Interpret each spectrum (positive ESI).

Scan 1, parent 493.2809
(493.2805 999) [C28H37N4O4+ (precursor)] / (265.0864 754) [C17H13O3+] / (229.2023 270) [C11H25N4O+] / (155.1185 258) [C8H15N2O+] / (251.0701 206) [C16H11O3+] / (266.0898 135) / (464.2521 117) [C27H34N3O4+ (CH3N lost)] / (119.0489 94) [C8H7O+] / (120.0567 71) [C6H6N3+] / (214.1912 71) [C11H24N3O+] / (322.1436 60) [C20H20NO3+ (C8H17N3O lost)] / (476.2510 57) / (419.1959 56) [C25H27N2O4+ (C3H10N2 lost)] / (129.1384 56) [C7H17N2+] / (112.1124 56) [C7H14N+] / (450.2378 54) [C26H32N3O4+ (C2H5N lost)] / (252.0732 47) / (212.1756 47) [C11H22N3O+] / (98.0972 43) [C6H12N+] / (465.2575 41) / (230.2061 37) / (253.0857 36) [C16H13O3+] / (269.0807 32) / (348.1574 30) / (100.0757 26) / (477.2544 26) / (323.1475 25) / (171.1506 24)
ID: Tentatively O=C1C2c3cc(ccc3OC2c2ccc(O)cc2)C2CC(O)=NCCCN1CCCCNCCCN2 or a related isomer (C28H36N4O4, [M+H]+). Estimated probability 0.51. Observed at 178 s.
Possible structures for C28H36N4O4 [M+H]+ (probability): O=C1C2c3cc(ccc3OC2c2ccc(O)cc2)C2CC(O)=NCCCN1CCCCNCCCN2 (0.35) | O=C1CC2NCCCNCCCCN(CCCN1)C(=O)C=Cc1ccc(O)c(c1)Oc1ccc2cc1 (0.12) | O=C1CC2NCCCNCCCCN(CCCN1)C(=O)C1c3c(cccc32)OC1c1ccc(O)cc1 (0.11) | O=C1CC2NCCCCNCCCN(CCCN1)C(=O)C1c3cc2ccc3OC1c1ccc(O)cc1 (0.06) | other (0.36)

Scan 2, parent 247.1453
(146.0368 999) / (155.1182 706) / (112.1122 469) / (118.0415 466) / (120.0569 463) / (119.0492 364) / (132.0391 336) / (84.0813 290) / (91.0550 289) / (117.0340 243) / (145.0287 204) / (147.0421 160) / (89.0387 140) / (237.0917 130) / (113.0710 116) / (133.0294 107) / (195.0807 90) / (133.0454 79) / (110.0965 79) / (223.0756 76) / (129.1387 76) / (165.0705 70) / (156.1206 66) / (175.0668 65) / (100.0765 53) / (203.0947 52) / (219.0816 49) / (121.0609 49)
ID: By mass alone: 113.0710 C5H9N2O+, 112.1122 C7H14N+, 110.0965 C7H12N+, 91.0550 C7H7+, 89.0387 C7H5+, 84.0813 C5H10N+. Commonly read as 91.0550 (benzyl or tropylium), 84.0813 (lysine or pipecolate immonium), though other structures fit. Ranked ion formulas (unconfirmed): C14H19N2O2+ 0.16. Observed at 182 s.

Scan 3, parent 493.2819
(493.2808 999) [C28H37N4O4+ (precursor)] / (265.0866 757) [C17H13O3+] / (155.1184 319) [C8H15N2O+] / (251.0706 266) [C16H11O3+] / (229.2028 190) [C11H25N4O+] / (266.0895 123) / (464.2537 108) [C27H34N3O4+ (CH3N lost)] / (119.0493 87) [C8H7O+] / (120.0568 71) / (214.1915 70) [C11H24N3O+] / (322.1436 63) [C20H20NO3+ (C8H17N3O lost)] / (112.1124 56) [C7H14N+] / (450.2377 55) [C26H32N3O4+ (C2H5N lost)] / (419.1954 54) [C25H27N2O4+ (C3H10N2 lost)] / (212.1758 52) [C11H22N3O+] / (476.2523 51) [C28H34N3O4+ (NH3 lost)] / (129.1390 47) [C7H17N2+] / (98.0965 41) [C6H12N+] / (252.0736 41) / (253.0851 40) / (100.0756 36) [C5H10NO+] / (230.2064 30) / (348.1587 28) / (465.2560 26) / (269.0799 25) / (156.1211 24) / (169.1332 22) / (171.1490 22)
ID: Tentatively O=C1C2c3cc(ccc3OC2c2ccc(O)cc2)C2CC(O)=NCCCN1CCCCNCCCN2 or a related isomer (C28H36N4O4, [M+H]+). Class: 2-arylbenzofuran flavonoids. Estimated probability 0.51. Observed at 183 s.
Possible structures for C28H36N4O4 [M+H]+ (probability): O=C1C2c3cc(ccc3OC2c2ccc(O)cc2)C2CC(O)=NCCCN1CCCCNCCCN2 (0.35) | O=C1CC2NCCCNCCCCN(CCCN1)C(=O)C=Cc1ccc(O)c(c1)Oc1ccc2cc1 (0.12) | O=C1CC2NCCCNCCCCN(CCCN1)C(=O)C1c3c(cccc32)OC1c1ccc(O)cc1 (0.11) | O=C1CC2NCCCCNCCCN(CCCN1)C(=O)C1c3cc2ccc3OC1c1ccc(O)cc1 (0.06) | other (0.36)

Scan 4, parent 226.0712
(110.0605 999) [C6H8NO+ (C4H4O4 lost)] / (138.0552 265) [C7H8NO2+ (C3H4O3 lost)] / (166.0486 259) / (95.0376 239) / (107.0379 116) / (151.0261 116) / (123.0456 84) / (111.0634 67) / (167.0538 65) / (139.0569 50) / (169.0702 41) / (96.0467 39) / (165.0448 36) / (122.0596 35) / (91.0434 34) / (106.0309 34) / (122.0324 33) / (125.0443 32) / (109.9991 29) / (186.0146 29) / (180.1449 28) / (136.0735 28) / (141.9689 28) / (112.1132 27) / (110.0930 26) / (174.9842 26) / (197.0834 26) / (124.0902 25)
ID: C10H12NO5+; most likely C10H11NO5 as [M+H]+. No structure assigned. Estimated probability 0.90. Observed at 152 s.

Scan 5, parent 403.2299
(331.2092 999) [C15H32NaO6+ (C3H4O2 lost)] / (403.2287 694) [C18H36NaO8+ (precursor)] / (332.2126 172) / (329.1908 82) / (135.1161 52) [C10H15+] / (149.0993 47) / (173.0802 47) [C8H13O4+] / (209.0335 41) / (333.2140 41) / (97.0272 37) / (293.2065 36) / (87.0438 35) / (221.1819 35) / (263.8423 35) / (301.0893 35) / (339.1633 35) / (353.1300 34) / (165.0914 34) / (291.2052 34) / (211.0493 33) / (225.1260 33) / (81.0713 32) / (181.0893 32) / (207.0507 32) / (255.1124 32) / (263.0646 32) / (207.0164 32) / (239.1434 32)
ID: Best ion formula, uncertain: C18H36NaO8+. A better scan would help confirm this. Estimated probability 0.89. Observed at 254 s.

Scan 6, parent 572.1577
(347.0945 999) [C12H20NaO10+] / (541.1389 718) / (202.0445 613) / (185.0418 476) [C6H10NaO5+] / (331.1010 460) / (201.0377 446) [C6H10NaO6+] / (287.0718 445) / (169.0468 440) [C6H10NaO4+] / (259.0777 418) / (393.0967 355) / (348.0980 347) / (245.0633 305) [C8H14NaO7+] / (203.0529 287) [C6H12NaO6+] / (542.1436 257) / (319.1002 252) / (303.1052 204) [C11H20NaO8+] / (113.0209 202) [C3H6NaO3+] / (141.0514 175) [C5H10NaO3+] / (260.0844 144) / (257.0595 138) / (365.1056 137) / (157.0482 124) [C5H10NaO4+] / (289.0941 122) [C12H17O8+] / (95.0122 118) [C5H3O2+] / (320.1115 114) / (186.0509 111) / (332.1092 103) [C15H19NNaO6+] / (158.0527 100)
ID: Best ion formula, uncertain: C22H31NNaO15+. Estimated probability 0.64. Observed at 177 s.

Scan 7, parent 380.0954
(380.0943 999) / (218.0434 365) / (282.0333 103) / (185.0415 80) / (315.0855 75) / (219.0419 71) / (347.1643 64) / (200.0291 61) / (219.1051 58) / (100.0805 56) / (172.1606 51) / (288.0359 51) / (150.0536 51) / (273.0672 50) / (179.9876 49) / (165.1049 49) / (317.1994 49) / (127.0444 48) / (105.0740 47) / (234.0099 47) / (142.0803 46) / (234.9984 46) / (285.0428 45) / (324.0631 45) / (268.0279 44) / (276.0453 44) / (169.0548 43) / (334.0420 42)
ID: Best ion formula, uncertain: C15H19NNaO9+. This ion alone may not settle the call. Observed at 165 s.

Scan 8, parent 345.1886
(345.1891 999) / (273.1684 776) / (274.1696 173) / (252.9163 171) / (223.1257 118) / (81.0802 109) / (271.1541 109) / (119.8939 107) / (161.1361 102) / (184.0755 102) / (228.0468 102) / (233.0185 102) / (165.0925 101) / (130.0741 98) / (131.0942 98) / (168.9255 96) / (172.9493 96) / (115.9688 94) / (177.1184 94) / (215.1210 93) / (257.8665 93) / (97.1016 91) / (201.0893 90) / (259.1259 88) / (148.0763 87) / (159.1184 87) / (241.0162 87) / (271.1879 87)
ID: Neutral losses: C2H2O3 to 271.1879. By mass alone: 165.0925 C10H13O2+, 159.1184 C12H15+, 97.1016 C7H13+. Observed at 227 s.

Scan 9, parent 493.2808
(493.2802 999) [C28H37N4O4+ (precursor)] / (265.0862 979) [C17H13O3+] / (155.1181 341) [C8H15N2O+] / (229.2023 267) [C11H25N4O+] / (251.0703 259) [C16H11O3+] / (464.2526 162) [C27H34N3O4+ (CH3N lost)] / (266.0897 146) / (119.0493 111) [C8H7O+] / (214.1913 86) [C11H24N3O+] / (120.0569 79) / (450.2375 75) [C26H32N3O4+ (C2H5N lost)] / (419.1952 73) [C25H27N2O4+ (C3H10N2 lost)] / (476.2548 69) [C28H34N3O4+ (NH3 lost)] / (212.1759 64) [C11H22N3O+] / (322.1442 63) [C20H20NO3+ (C8H17N3O lost)] / (112.1122 56) [C7H14N+] / (129.1386 49) [C7H17N2+] / (98.0968 43) [C6H12N+] / (253.0855 43) [C16H13O3+] / (252.0741 39) / (156.1210 37) / (348.1585 37) / (269.0815 35) / (230.2050 35) / (100.0761 32) / (465.2565 32) / (145.0298 30) / (169.1343 30)
ID: Tentatively O=C1C2c3cc(ccc3OC2c2ccc(O)cc2)C2CC(O)=NCCCN1CCCCNCCCN2 or a related isomer (C28H36N4O4, [M+H]+). Estimated probability 0.51. Observed at 177 s.
Possible structures for C28H36N4O4 [M+H]+ (probability): O=C1C2c3cc(ccc3OC2c2ccc(O)cc2)C2CC(O)=NCCCN1CCCCNCCCN2 (0.35) | O=C1CC2NCCCNCCCCN(CCCN1)C(=O)C=Cc1ccc(O)c(c1)Oc1ccc2cc1 (0.12) | O=C1CC2NCCCNCCCCN(CCCN1)C(=O)C1c3c(cccc32)OC1c1ccc(O)cc1 (0.11) | O=C1CC2NCCCCNCCCN(CCCN1)C(=O)C1c3cc2ccc3OC1c1ccc(O)cc1 (0.06) | other (0.36)

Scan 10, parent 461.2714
(389.2505 999) [C18H38NaO7+ (C3H4O2 lost)] / (461.2698 885) [C21H42NaO9+ (precursor)] / (390.2555 196) / (331.2079 75) [C15H32NaO6+ (C6H10O3 lost)] / (445.2733 70) / (288.0584 60) / (391.2571 53) / (108.0499 44) / (301.0410 42) / (427.1983 35) / (154.1273 34) / (197.9749 34) / (278.0474 34) / (113.0584 34) / (348.8539 33) / (162.1320 33) / (365.2474 33) / (147.9337 32) / (174.9870 32) / (200.9738 32) / (323.1261 32) / (164.9262 32) / (433.1444 32) / (133.1011 31) / (134.0311 31) / (303.1201 31) / (195.1151 30) / (222.0816 29)
ID: C21H42NaO9+; most likely C21H42O9 as [M+Na]+. No structure assigned. A better scan would help confirm this. Estimated probability 0.73. Observed at 274 s.
Possible structures for C21H42O9 [M+Na]+ (probability): CC(O)COC(C)COC(C)COC(C)COC(C)COC(C)COCCC(=O)O (0.17) | CC(O)COC(C)COC(C)COC(C)COC(C)COC(C)COC(C)C(=O)O (in silico) (0.08) | other (0.75)

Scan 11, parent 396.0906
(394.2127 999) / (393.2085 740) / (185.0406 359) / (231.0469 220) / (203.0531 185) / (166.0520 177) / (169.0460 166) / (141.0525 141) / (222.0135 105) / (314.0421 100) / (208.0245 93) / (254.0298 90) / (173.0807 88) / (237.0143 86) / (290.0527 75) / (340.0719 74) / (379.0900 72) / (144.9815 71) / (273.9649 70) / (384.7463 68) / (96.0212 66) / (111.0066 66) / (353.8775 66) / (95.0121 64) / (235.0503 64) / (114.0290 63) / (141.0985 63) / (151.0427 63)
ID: Best ion formula, uncertain: C15H19NNaO10+. Some main peaks are unassigned, so the spectrum may be mixed. Observed at 168 s.

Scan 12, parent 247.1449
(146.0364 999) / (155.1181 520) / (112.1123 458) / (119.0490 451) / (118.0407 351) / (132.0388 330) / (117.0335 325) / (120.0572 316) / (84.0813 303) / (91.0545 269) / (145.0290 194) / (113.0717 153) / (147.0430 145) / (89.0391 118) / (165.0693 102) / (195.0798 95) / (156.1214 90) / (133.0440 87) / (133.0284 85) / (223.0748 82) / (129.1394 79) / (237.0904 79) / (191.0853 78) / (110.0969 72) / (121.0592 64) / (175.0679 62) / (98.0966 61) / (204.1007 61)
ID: By mass alone: 113.0717 C5H9N2O+, 112.1123 C7H14N+, 110.0969 C7H12N+, 98.0966 C6H12N+, 91.0545 C7H7+, 89.0391 C7H5+, 84.0813 C5H10N+. Commonly read as 91.0545 (benzyl or tropylium), 84.0813 (lysine or pipecolate immonium), though other structures fit. Ranked ion formulas (unconfirmed): C14H19N2O2+ 0.38. Observed at 180 s.

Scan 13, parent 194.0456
(150.0545 999) [C8H8NO2+ (CO2 lost)] / (149.0470 812) / (110.0604 713) [C6H8NO+ (C3O3 lost)] / (134.0236 638) [C7H4NO2+ (C2H4O2 lost)] / (106.0286 477) [C6H4NO+ (C3H4O3 lost)] / (135.0320 406) / (122.0604 400) [C7H8NO+ (C2O3 lost)] / (95.0495 332) [C6H7O+ (C3HNO3 lost)] / (151.0266 263) / (123.0445 255) [C7H7O2+ (C2HNO2 lost)] / (107.0367 244) / (166.0496 215) [C8H8NO3+ (CO lost)] / (121.0530 155) / (119.0372 129) / (178.0511 93) / (138.0540 86) [C7H8NO2+ (C2O2 lost)] / (108.0446 84) [C6H6NO+ (C3H2O3 lost)] / (110.0359 81) / (111.0636 76) / (150.0171 72) / (120.0432 67) [C7H6NO+ (C2H2O3 lost)] / (91.0410 62) / (194.0442 59) [C9H8NO4+ (precursor)] / (94.0308 51) / (155.0221 48) / (92.0511 43) / (104.0514 43) / (151.0544 43)
ID: Best ion formula, uncertain: C9H8NO4+. Estimated probability 0.83. Observed at 166 s.
Possible structures (probability): DIMBOA, COc1ccc2c(c1)OC(O)C(=O)N2O as [M+H-H2O]+ (0.30) | COc1ccc2c(c1)oc(=O)c[n+]2[O-] as [M+H]+ (in silico) (0.03) | other (0.67)

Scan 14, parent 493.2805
(493.2803 999) [C28H37N4O4+ (precursor)] / (265.0859 808) [C17H13O3+] / (155.1180 294) [C8H15N2O+] / (251.0706 270) [C16H11O3+] / (229.2019 267) [C11H25N4O+] / (266.0883 139) / (119.0489 132) [C8H7O+] / (464.2534 131) [C27H34N3O4+ (CH3N lost)] / (214.1913 108) [C11H24N3O+] / (120.0563 92) [C6H6N3+] / (112.1126 92) [C7H14N+] / (129.1395 80) [C7H17N2+] / (476.2523 75) [C28H34N3O4+ (NH3 lost)] / (322.1424 75) [C20H20NO3+ (C8H17N3O lost)] / (450.2360 73) [C26H32N3O4+ (C2H5N lost)] / (419.1960 58) [C25H27N2O4+ (C3H10N2 lost)] / (212.1773 54) / (465.2545 52) / (98.0957 48) [C6H12N+] / (348.1565 48) / (253.0859 46) [C16H13O3+] / (100.0765 45) [C5H10NO+] / (169.1332 41) [C9H17N2O+] / (252.0731 39) / (267.0942 38) / (156.1204 35) / (230.2041 31) / (393.2166 29)
ID: Tentatively O=C1C2c3cc(ccc3OC2c2ccc(O)cc2)C2CC(O)=NCCCN1CCCCNCCCN2 or a related isomer (C28H36N4O4, [M+H]+). Estimated probability 0.51. Observed at 175 s.
Possible structures for C28H36N4O4 [M+H]+ (probability): O=C1C2c3cc(ccc3OC2c2ccc(O)cc2)C2CC(O)=NCCCN1CCCCNCCCN2 (0.35) | O=C1CC2NCCCNCCCCN(CCCN1)C(=O)C=Cc1ccc(O)c(c1)Oc1ccc2cc1 (0.12) | O=C1CC2NCCCNCCCCN(CCCN1)C(=O)C1c3c(cccc32)OC1c1ccc(O)cc1 (0.11) | O=C1CC2NCCCCNCCCN(CCCN1)C(=O)C1c3cc2ccc3OC1c1ccc(O)cc1 (0.06) | other (0.36)

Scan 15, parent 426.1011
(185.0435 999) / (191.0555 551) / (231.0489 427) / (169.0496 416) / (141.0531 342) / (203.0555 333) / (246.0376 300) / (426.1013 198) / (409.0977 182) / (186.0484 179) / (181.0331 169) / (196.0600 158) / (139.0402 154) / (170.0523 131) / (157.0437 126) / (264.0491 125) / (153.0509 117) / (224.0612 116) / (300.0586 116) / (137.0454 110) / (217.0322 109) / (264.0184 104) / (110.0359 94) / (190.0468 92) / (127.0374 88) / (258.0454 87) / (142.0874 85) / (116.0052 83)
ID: Neutral losses: C6H10O5 to 264.0491, C6H12O6 to 246.0376. By mass alone: 142.0874 C7H12NO2+. Observed at 169 s.

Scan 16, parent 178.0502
(135.0322 999) / (150.0557 881) [C8H8NO2+ (CO lost)] / (107.0362 875) / (95.0494 629) [C6H7O+ (C3HNO2 lost)] / (122.0593 273) [C7H8NO+ (C2O2 lost)] / (108.0571 177) / (120.0470 168) / (116.9902 128) / (77.0416 122) / (123.0458 116) / (151.0571 116) / (81.0247 112) / (136.0350 103) / (89.0361 102) / (93.0347 96) [C6H5O+ (C3H3NO2 lost)] / (96.0543 94) / (142.0174 91) / (110.0096 88) / (106.0302 84) [C6H4NO+ (C3H4O2 lost)] / (108.0384 84) / (98.9761 82) / (90.0336 80) [C6H4N+ (C3H4O3 lost)] / (117.0323 80) / (178.0483 75) [C9H8NO3+ (precursor)] / (136.9283 74) / (96.9997 71) / (94.0655 69) [C6H8N+ (C3O3 lost)] / (121.9688 69)
ID: C9H8NO3+; most likely C9H7NO3 as [M+H]+. No structure assigned. Estimated probability 0.70. Observed at 163 s.
Possible structures for C9H7NO3 [M+H]+ (probability): 5-Methoxyisatin, COc1ccc2c(c1)C(=O)C(=O)N2 (0.07) | 6-methoxy-1,3-benzoxazole-2-carbaldehyde, COc1ccc2nc(C=O)oc2c1 (0.06) | other (0.87)

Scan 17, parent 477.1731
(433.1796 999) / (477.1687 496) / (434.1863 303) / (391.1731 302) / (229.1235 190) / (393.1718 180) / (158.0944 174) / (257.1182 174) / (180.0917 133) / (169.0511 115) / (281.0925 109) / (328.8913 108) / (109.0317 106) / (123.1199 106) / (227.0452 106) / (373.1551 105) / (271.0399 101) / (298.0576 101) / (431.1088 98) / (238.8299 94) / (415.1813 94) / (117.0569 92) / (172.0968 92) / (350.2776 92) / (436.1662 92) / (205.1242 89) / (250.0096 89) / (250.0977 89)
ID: Best ion formula, uncertain: C22H30NaO10+. Observed at 266 s.

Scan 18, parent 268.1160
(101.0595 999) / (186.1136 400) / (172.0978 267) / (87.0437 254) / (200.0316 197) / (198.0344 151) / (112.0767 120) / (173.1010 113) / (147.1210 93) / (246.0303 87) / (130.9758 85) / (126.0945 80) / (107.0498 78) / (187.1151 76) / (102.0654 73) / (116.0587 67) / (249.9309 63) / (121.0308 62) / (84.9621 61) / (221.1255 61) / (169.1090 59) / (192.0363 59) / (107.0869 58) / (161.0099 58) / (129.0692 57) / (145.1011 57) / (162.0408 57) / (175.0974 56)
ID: By mass alone: 112.0767 C6H10NO+, 107.0869 C8H11+, 87.0437 C4H7O2+. Ranked ion formulas (unconfirmed): C13H18NO5+ 0.22. Observed at 201 s.

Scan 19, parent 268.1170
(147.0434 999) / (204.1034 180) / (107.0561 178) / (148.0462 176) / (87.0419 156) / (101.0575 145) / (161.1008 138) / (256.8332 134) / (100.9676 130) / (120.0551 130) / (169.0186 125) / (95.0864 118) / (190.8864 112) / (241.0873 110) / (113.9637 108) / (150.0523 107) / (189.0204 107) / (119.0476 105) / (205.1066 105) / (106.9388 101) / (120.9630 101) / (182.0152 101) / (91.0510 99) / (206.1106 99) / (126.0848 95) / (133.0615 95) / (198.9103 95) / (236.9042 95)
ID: Best ion formula, uncertain: C13H18NO5+. Some main peaks are unassigned, so the spectrum may be mixed. Observed at 82 s.

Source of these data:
Source: Bacillus pumilus with Zea mays
Mass spectrometer: maXis
Preparation in this study: Rhizosphere extracted with 80% methanol; maXis QTOF, C18 column, positive mode, 5 µL injection.
Material: maize rhizosphere
Method: C18 column, positive mode, maXis
Extract: 80% methanol
Treatment: Bacillus pumilus inoculation
Dataset: 2015 10 05 BacilliInteractions
Keywords: Bacillus Interaction Rhizosphere, Maize
